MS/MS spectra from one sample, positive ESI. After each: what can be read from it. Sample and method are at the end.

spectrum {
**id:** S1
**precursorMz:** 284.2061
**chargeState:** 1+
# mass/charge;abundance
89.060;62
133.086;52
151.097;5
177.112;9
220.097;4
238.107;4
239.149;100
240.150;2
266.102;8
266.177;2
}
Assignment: No confident match or formula. RT = 2.4 min

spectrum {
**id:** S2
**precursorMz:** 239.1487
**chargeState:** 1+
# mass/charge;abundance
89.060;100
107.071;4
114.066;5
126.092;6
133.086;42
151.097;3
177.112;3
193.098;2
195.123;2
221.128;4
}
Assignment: Low-mass fragments fit 133.086 C6H13O3+, 126.092 C7H12NO+, 114.066 C4H8N3O+, 89.060 C4H9O2+. Often a marker: 133.086 (polyethylene glycol unit), 89.060 (polyethylene glycol unit); isomers are possible. RT = 2.4 min

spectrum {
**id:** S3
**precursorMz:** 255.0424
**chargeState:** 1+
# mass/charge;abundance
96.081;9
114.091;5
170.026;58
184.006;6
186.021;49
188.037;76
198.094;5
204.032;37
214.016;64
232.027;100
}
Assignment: Low-mass fragments fit 96.081 C6H10N+. RT = 2.5 min

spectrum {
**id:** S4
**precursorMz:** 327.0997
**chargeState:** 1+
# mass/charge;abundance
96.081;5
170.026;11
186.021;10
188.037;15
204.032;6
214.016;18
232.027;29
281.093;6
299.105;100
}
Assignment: Low-mass fragments fit 96.081 C6H10N+. RT = 2.5 min

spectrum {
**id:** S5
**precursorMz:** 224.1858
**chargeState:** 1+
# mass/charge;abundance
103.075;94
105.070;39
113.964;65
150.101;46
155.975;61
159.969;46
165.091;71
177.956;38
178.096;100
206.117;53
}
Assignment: No confident match or formula. RT = 2.8 min

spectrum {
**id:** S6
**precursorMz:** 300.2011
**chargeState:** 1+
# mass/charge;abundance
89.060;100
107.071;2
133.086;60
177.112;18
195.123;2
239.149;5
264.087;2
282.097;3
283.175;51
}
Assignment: Low-mass fragments fit 89.060 C4H9O2+. Often a marker: 89.060 (polyethylene glycol unit); isomers are possible. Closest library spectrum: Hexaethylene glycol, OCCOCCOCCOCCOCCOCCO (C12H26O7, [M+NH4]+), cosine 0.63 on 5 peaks; too weak to name it. RT = 2.9 min

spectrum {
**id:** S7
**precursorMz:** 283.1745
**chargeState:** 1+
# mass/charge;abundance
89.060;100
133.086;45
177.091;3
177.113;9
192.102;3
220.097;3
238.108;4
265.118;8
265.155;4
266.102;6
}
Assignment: Low-mass fragments fit 133.086 C6H13O3+, 89.060 C4H9O2+. Often a marker: 133.086 (polyethylene glycol unit), 89.060 (polyethylene glycol unit); isomers are possible. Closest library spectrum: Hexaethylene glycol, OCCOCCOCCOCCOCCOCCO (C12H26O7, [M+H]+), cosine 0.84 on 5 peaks; too weak to name it. RT = 2.9 min

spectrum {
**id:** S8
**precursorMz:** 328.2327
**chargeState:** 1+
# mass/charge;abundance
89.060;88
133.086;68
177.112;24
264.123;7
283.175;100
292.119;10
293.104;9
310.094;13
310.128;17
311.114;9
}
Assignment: Low-mass fragments fit 89.060 C4H9O2+. Often a marker: 89.060 (polyethylene glycol unit); isomers are possible. RT = 2.9 min

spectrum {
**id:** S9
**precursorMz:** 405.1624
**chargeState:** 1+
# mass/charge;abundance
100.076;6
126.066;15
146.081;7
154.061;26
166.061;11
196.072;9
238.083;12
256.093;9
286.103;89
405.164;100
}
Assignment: Low-mass fragments fit 146.081 C6H12NO3+, 126.066 C5H8N3O+, 100.076 C5H10NO+. RT = 3.0 min

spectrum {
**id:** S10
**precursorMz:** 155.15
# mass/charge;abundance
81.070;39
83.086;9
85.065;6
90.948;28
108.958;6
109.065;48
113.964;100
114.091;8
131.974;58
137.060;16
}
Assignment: No annotation. RT = 3.1 min

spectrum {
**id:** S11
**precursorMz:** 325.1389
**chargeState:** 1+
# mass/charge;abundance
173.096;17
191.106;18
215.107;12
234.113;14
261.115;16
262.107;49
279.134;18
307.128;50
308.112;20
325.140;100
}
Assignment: Unknown. RT = 3.1 min

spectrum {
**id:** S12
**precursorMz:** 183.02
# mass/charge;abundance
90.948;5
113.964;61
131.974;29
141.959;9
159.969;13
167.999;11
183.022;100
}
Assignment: Likely inorganic or metal-containing ion. (p = 0.80). RT = 3.1 min

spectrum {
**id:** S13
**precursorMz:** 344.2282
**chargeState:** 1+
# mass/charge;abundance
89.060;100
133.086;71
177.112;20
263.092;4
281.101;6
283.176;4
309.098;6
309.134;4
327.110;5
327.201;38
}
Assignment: Low-mass fragments fit 133.086 C6H13O3+, 89.060 C4H9O2+. Often a marker: 133.086 (polyethylene glycol unit), 89.060 (polyethylene glycol unit); isomers are possible. RT = 3.2 min

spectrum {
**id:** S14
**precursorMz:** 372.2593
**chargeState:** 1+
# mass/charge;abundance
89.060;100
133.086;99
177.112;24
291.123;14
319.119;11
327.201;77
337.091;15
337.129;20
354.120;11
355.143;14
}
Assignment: Low-mass fragments fit 133.086 C6H13O3+, 89.060 C4H9O2+. Often a marker: 133.086 (polyethylene glycol unit), 89.060 (polyethylene glycol unit); isomers are possible. RT = 3.2 min

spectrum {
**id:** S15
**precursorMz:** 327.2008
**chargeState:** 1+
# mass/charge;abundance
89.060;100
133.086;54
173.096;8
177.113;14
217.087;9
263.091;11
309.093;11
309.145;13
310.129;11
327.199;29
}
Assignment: Low-mass fragments fit 133.086 C6H13O3+, 89.060 C4H9O2+. Often a marker: 133.086 (polyethylene glycol unit), 89.060 (polyethylene glycol unit); isomers are possible. RT = 3.2 min

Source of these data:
Source given for the study: environmental samples
MS platform: Q Exactive
Material: seawater dissolved organic matter
Extract: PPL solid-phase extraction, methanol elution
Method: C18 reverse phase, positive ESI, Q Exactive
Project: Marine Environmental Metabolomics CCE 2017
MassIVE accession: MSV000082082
